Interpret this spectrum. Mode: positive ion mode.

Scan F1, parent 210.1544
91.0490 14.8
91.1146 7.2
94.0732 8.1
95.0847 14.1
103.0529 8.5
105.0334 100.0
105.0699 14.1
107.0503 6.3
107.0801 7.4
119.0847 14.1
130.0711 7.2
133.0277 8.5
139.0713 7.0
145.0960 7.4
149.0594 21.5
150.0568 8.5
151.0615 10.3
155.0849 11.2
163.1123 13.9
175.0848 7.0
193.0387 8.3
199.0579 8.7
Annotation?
Formula: undetermined. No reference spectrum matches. Eluted at 196 s.

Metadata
Sample origin: Homo sapiens
Instrument: maXis
Run details: method: reverse phase C18, ESI positive, maXis Impact HD; treatment: immunosuppressant therapy after organ transplant; side: Left; clinical group: transplant recipients, chronic illness; extract: methanol 100%; material: face skin swab; time: lab visit
Data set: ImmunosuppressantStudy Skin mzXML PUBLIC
